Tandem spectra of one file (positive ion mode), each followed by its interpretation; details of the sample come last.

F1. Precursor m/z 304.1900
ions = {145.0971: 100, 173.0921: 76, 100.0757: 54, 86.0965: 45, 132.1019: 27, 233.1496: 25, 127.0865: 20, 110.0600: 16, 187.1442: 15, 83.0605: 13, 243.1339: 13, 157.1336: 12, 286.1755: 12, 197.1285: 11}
Fragments with one fitting formula: 86.0965 C5H12N+, 83.0605 C4H7N2+. Commonly read as 86.0965 (leucine or isoleucine immonium), though other structures fit. Retention 1.0 min.

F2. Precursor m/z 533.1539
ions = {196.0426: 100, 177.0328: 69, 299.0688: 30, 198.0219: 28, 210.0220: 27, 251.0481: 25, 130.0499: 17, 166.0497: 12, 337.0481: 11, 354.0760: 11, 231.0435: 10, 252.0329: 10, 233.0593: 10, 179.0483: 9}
Peaks explained: 299.0688 C12H15N2O5S+, 198.0219 C8H8NO3S+, 196.0426 C9H10NO2S+. Ion C20H29N4O11S+, likely [M+H]+ of C20H28N4O11S; structure open. Likely class: Carboxylic acids and derivatives. Estimated probability 0.81. Retention 1.0 min.

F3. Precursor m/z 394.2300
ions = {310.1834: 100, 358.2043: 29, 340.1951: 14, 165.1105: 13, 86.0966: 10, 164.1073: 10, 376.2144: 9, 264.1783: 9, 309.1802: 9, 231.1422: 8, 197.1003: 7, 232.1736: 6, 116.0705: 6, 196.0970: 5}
Fragments with one fitting formula: 164.1073 C10H14NO+, 116.0705 C5H10NO2+, 86.0966 C5H12N+. Retention 1.0 min.

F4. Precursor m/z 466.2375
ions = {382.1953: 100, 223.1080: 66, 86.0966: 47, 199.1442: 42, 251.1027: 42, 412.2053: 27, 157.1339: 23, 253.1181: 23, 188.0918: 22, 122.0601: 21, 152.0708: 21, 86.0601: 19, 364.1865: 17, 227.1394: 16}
Candidate ion formulas, none certain: C23H36N3O5S+ (score 0.09, explains 96%). Precursor loses 3 H2O to 412.2053. Fragments with one fitting formula: 157.1339 C8H17N2O+, 152.0708 C8H10NO2+, 86.0966 C5H12N+, 86.0601 C4H8NO+. Commonly read as 86.0966 (leucine or isoleucine immonium), though other structures fit. Retention 1.0 min.

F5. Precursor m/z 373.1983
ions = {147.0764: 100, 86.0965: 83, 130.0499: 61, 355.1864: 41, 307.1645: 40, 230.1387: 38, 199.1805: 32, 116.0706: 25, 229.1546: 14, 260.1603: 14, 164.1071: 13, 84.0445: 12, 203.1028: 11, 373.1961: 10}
Ion formula probably C17H29N2O7+. A better scan would help confirm this. Estimated probability 0.81. Retention 1.1 min.

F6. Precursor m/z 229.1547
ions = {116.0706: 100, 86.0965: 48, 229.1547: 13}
Main product ions: 116.0706 C5H10NO2+, 86.0965 C5H12N+. Ion C11H21N2O3+, likely [M+H]+ of C11H20N2O3; structure open. Likely class: Carboxylic acids and derivatives. Estimated probability 0.99. Retention 0.9 min.
Chance of each structure for C11H20N2O3 [M+H]+: H-Ile-Pro-OH, CCC(C)C(N)C(=O)N1CCCC1C(=O)O 0.29 | Leucylproline, CC(C)CC(N)C(=O)N1CCCC1C(=O)O 0.17 | not listed 0.54

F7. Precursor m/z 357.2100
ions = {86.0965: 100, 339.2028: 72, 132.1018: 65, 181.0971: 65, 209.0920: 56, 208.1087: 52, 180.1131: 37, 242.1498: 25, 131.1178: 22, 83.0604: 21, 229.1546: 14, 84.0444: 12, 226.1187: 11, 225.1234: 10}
Fragment formulas: 339.2028 C16H27N4O4+, 132.1018 C6H14NO2+, 86.0965 C5H12N+. Ion formula probably C16H29N4O5+. Estimated probability 0.79. Retention 0.9 min.

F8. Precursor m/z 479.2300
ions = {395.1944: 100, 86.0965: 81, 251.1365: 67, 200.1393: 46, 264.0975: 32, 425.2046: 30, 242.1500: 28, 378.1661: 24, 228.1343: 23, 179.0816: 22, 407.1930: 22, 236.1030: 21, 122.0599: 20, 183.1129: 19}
Fragments with one fitting formula: 86.0965 C5H12N+. Commonly read as 86.0965 (leucine or isoleucine immonium), though other structures fit. Retention 0.8 min.

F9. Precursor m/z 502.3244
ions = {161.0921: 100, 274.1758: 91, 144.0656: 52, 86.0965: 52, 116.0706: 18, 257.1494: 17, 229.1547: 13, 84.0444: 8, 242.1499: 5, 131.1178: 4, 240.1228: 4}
Fragments: 274.1758 C12H24N3O4+, 161.0921 C6H13N2O3+, 144.0656 C6H10NO3+, 86.0965 C5H12N+. Ion formula probably C23H44N5O7+. Estimated probability 0.70. Retention 0.8 min.

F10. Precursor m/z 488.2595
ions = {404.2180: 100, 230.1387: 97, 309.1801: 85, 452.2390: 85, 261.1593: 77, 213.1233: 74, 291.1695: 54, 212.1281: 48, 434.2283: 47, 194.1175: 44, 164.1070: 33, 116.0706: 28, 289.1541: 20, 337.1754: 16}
Peaks explained: 452.2390 C22H34N3O7+, 404.2180 C21H30N3O5+, 309.1801 C16H25N2O4+, 261.1593 C15H21N2O2+, 230.1387 C11H20NO4+, 213.1233 C10H17N2O3+. Ion C22H38N3O9+, likely [M+H]+ of C22H37N3O9; structure open. Estimated probability 0.85. Retention 0.9 min.
Chance of each structure for C22H37N3O9 [M+H]+: CC(C)CC(NCC(=O)C(O)C(O)C(O)CO)C(=O)N1CCCC1C(=O)N1CCCC1C(=O)O (in silico) 0.09 | CCC(C)C(NCC(=O)C(O)C(O)C(O)CO)C(=O)N1CCCC1C(=O)N1CCCC1C(=O)O (in silico) 0.05 | not listed 0.86

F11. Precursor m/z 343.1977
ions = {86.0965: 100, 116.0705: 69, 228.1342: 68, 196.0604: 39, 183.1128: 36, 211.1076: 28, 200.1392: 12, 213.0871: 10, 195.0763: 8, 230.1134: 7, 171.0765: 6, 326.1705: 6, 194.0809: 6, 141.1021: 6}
Tentatively Leu-Asn-Pro, CC(C)CC(N)C(=O)NC(CC(N)=O)C(=O)N1CCCC1C(=O)O or a related isomer (C15H26N4O5, [M+H]+). Estimated probability 0.54. Retention 0.7 min.
Chance of each structure for C15H26N4O5 [M+H]+: Leu-Asn-Pro, CC(C)CC(N)C(=O)NC(CC(N)=O)C(=O)N1CCCC1C(=O)O 0.54 | Ile-Asn-Pro, CCC(C)C(N)C(=O)NC(CC(N)=O)C(=O)N1CCCC1C(=O)O 0.08 | not listed 0.38

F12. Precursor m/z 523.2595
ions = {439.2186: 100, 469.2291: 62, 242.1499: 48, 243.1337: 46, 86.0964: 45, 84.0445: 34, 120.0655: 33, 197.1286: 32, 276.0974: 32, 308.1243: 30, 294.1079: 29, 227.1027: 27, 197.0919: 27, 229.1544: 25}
Ion C21H39N4O11+, likely [M+H]+ of C21H38N4O11; structure open. Estimated probability 0.89. Retention 1.0 min.

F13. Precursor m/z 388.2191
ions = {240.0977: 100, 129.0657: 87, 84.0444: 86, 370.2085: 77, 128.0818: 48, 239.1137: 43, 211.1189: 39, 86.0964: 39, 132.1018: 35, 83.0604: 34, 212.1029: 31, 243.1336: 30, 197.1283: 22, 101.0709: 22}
Main product ions: 370.2085 C16H28N5O5+, 240.0977 C10H14N3O4+, 129.0657 C5H9N2O2+, 84.0444 C4H6NO+. Tentatively Gln-Gln-Ile, CCC(C)C(NC(=O)C(CCC(N)=O)NC(=O)C(N)CCC(N)=O)C(=O)O or a related isomer (C16H29N5O6, [M+H]+). Estimated probability 0.51. Retention 0.7 min.
Chance of each structure for C16H29N5O6 [M+H]+: Gln-Gln-Leu, CC(C)CC(NC(=O)C(CCC(N)=O)NC(=O)C(N)CCC(N)=O)C(=O)O 0.28 | Gln-Gln-Ile, CCC(C)C(NC(=O)C(CCC(N)=O)NC(=O)C(N)CCC(N)=O)C(=O)O 0.15 | not listed 0.57

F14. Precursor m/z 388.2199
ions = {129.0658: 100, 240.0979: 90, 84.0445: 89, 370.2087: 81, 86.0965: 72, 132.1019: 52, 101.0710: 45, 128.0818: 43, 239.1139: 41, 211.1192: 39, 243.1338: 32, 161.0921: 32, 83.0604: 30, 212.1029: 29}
Assigned ions: 240.0979 C10H14N3O4+, 129.0658 C5H9N2O2+, 84.0445 C4H6NO+. Tentatively Gln-Gln-Ile, CCC(C)C(NC(=O)C(CCC(N)=O)NC(=O)C(N)CCC(N)=O)C(=O)O or a related isomer (C16H29N5O6, [M+H]+). Estimated probability 0.51. Retention 1.1 min.
Chance of each structure for C16H29N5O6 [M+H]+: Gln-Gln-Leu, CC(C)CC(NC(=O)C(CCC(N)=O)NC(=O)C(N)CCC(N)=O)C(=O)O 0.28 | Gln-Gln-Ile, CCC(C)C(NC(=O)C(CCC(N)=O)NC(=O)C(N)CCC(N)=O)C(=O)O 0.15 | not listed 0.57

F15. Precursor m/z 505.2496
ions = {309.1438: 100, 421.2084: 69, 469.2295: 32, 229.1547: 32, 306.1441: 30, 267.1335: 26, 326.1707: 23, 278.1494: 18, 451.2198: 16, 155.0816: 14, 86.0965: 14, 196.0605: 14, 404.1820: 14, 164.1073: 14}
Peaks explained: 469.2295 C21H33N4O8+, 309.1438 C15H21N2O5+, 229.1547 C11H21N2O3+. Ion formula probably C21H37N4O10+. Estimated probability 0.77. Retention 1.1 min.

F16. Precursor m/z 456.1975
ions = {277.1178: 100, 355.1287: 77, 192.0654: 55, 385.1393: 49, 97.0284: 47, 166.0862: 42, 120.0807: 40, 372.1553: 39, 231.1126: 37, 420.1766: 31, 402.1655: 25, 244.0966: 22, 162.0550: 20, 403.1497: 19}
Likely metal adduct ion. Estimated probability 0.50. Retention 0.8 min.

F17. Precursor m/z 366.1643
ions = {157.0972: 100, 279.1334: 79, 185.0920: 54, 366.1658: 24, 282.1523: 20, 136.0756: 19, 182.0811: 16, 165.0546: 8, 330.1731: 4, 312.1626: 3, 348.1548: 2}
Main product ions: 279.1334 C14H19N2O4+, 157.0972 C7H13N2O2+. Tentatively Ser-Pro-Tyr, NC(CO)C(=O)N1CCCC1C(=O)NC(Cc1ccc(O)cc1)C(=O)O or a related isomer (C17H23N3O6, [M+H]+). Estimated probability 0.67. Retention 0.7 min.
Chance of each structure for C17H23N3O6 [M+H]+: Ser-Pro-Tyr, NC(CO)C(=O)N1CCCC1C(=O)NC(Cc1ccc(O)cc1)C(=O)O 0.67 | not listed 0.33

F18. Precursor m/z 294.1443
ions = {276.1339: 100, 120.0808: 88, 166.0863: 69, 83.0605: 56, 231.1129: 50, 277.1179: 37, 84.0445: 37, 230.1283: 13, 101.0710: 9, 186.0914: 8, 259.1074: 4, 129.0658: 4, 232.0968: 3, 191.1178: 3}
Peaks explained: 276.1339 C14H18N3O3+, 166.0863 C9H12NO2+, 120.0808 C8H10N+. Tentatively Gln-Phe, NC(=O)CCC(N)C(=O)NC(Cc1ccccc1)C(=O)O or a related isomer (C14H19N3O4, [M+H]+). Estimated probability 0.69. Retention 0.9 min.
Chance of each structure for C14H19N3O4 [M+H]+: Gln-Phe, NC(=O)CCC(N)C(=O)NC(Cc1ccccc1)C(=O)O 0.69 | not listed 0.31

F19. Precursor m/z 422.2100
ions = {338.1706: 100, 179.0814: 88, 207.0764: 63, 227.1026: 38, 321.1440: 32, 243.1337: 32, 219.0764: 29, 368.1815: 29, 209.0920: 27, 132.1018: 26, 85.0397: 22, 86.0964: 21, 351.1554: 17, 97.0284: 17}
Fragments with one fitting formula: 86.0964 C5H12N+, 85.0397 C3H5N2O+. Commonly read as 86.0964 (leucine or isoleucine immonium), though other structures fit. Retention 0.7 min.

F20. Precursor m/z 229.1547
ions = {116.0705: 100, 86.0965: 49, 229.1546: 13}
Fragment formulas: 116.0705 C5H10NO2+, 86.0965 C5H12N+. Ion C11H21N2O3+, likely [M+H]+ of C11H20N2O3; structure open. Estimated probability 0.99. Retention 1.0 min.
Chance of each structure for C11H20N2O3 [M+H]+: H-Ile-Pro-OH, CCC(C)C(N)C(=O)N1CCCC1C(=O)O 0.29 | Leucylproline, CC(C)CC(N)C(=O)N1CCCC1C(=O)O 0.17 | not listed 0.54

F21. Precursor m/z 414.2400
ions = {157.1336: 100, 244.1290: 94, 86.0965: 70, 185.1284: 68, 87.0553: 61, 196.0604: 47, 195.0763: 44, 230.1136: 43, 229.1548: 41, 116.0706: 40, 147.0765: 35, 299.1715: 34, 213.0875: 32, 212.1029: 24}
Fragments with one fitting formula: 147.0765 C5H11N2O3+, 116.0706 C5H10NO2+, 87.0553 C3H7N2O+, 86.0965 C5H12N+. Commonly read as 86.0965 (leucine or isoleucine immonium), though other structures fit. Retention 1.1 min.

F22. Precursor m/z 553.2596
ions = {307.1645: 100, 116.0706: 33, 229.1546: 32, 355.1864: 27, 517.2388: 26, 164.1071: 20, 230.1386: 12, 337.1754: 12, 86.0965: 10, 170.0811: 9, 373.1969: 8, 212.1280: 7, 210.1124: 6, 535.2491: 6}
Precursor loses 2 H2O to 517.2388, C12H20O10 to 229.1546. Fragments with one fitting formula: 164.1071 C10H14NO+, 116.0706 C5H10NO2+, 86.0965 C5H12N+. Retention 1.0 min.

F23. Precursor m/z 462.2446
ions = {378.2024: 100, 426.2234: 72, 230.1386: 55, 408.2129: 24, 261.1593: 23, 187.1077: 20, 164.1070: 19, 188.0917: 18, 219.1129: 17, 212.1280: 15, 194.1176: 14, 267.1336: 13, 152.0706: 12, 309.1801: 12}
Ion C20H36N3O9+, likely [M+H]+ of C20H35N3O9; structure open. A better scan would help confirm this. Estimated probability 0.77. Retention 0.9 min.
Chance of each structure for C20H35N3O9 [M+H]+: CCC(C)C(NCC(=O)C(O)C(O)C(O)CO)C(=O)N1CCCC1C(=O)NC(C)C(=O)O (in silico) 0.07 | CC(C)CC(NCC(=O)C(O)C(O)C(O)CO)C(=O)N1CCCC1C(=O)NC(C)C(=O)O (in silico) 0.06 | not listed 0.87

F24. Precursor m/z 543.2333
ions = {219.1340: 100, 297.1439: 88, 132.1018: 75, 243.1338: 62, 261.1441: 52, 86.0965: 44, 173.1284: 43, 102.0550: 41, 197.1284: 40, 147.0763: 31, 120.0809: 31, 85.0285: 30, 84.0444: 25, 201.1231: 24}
Candidate ion formulas, none certain: C28H35N2O9+ (score 0.13, explains 96%). Fragments with one fitting formula: 147.0763 C5H11N2O3+, 120.0809 C8H10N+, 102.0550 C4H8NO2+, 86.0965 C5H12N+, 85.0285 C4H5O2+, 84.0444 C4H6NO+. Commonly read as 120.0809 (phenylalanine immonium), 86.0965 (leucine or isoleucine immonium), 84.0444 (glutamate or glutamine fragment), though other structures fit. Retention 1.1 min.

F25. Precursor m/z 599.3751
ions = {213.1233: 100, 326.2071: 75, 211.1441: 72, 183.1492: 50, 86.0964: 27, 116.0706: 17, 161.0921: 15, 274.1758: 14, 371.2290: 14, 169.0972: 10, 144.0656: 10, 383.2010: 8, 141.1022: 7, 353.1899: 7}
Ion formula probably C28H51N6O8+. Another ion of the same compound would help confirm this. Estimated probability 0.74. Retention 0.9 min.

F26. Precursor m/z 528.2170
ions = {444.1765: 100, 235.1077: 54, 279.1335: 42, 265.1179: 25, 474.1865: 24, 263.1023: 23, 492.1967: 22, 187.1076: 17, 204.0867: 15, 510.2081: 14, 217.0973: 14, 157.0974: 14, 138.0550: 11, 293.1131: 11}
Candidate ion formulas, none certain: C23H34N3O11+ (score 0.31, explains 100%). Precursor loses H2O to 510.2081, 2 H2O to 492.1967, 3 H2O to 474.1865. Retention 0.7 min.

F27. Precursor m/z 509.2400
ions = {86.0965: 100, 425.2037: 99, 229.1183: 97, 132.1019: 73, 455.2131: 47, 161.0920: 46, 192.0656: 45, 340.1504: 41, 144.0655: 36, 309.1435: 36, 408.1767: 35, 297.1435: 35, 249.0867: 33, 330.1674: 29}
Fragments with one fitting formula: 161.0920 C6H13N2O3+, 144.0655 C6H10NO3+, 86.0965 C5H12N+. Commonly read as 86.0965 (leucine or isoleucine immonium), though other structures fit. Retention 0.8 min.

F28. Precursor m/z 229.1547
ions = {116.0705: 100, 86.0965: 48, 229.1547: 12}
Assigned ions: 116.0705 C5H10NO2+, 86.0965 C5H12N+. Ion C11H21N2O3+, likely [M+H]+ of C11H20N2O3; structure open. Estimated probability 0.99. Retention 0.8 min.
Chance of each structure for C11H20N2O3 [M+H]+: H-Ile-Pro-OH, CCC(C)C(N)C(=O)N1CCCC1C(=O)O 0.29 | Leucylproline, CC(C)CC(N)C(=O)N1CCCC1C(=O)O 0.17 | not listed 0.54

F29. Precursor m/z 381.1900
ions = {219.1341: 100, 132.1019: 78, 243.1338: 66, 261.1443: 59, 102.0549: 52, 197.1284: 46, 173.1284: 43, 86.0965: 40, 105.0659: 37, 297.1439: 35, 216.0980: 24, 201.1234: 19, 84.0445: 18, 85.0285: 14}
Fragments with one fitting formula: 105.0659 C3H9N2O2+, 102.0549 C4H8NO2+, 86.0965 C5H12N+, 85.0285 C4H5O2+, 84.0445 C4H6NO+. Commonly read as 86.0965 (leucine or isoleucine immonium), 84.0445 (glutamate or glutamine fragment), though other structures fit. Retention 1.0 min.

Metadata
Organism or sample type: Zea mays, Bacillus subtilis
Acquired on: Q-Exactive
Preparation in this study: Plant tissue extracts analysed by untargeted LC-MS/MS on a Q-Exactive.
Time: time point T2
Material: seed
Dataset: Corn Time Laps II
Tags: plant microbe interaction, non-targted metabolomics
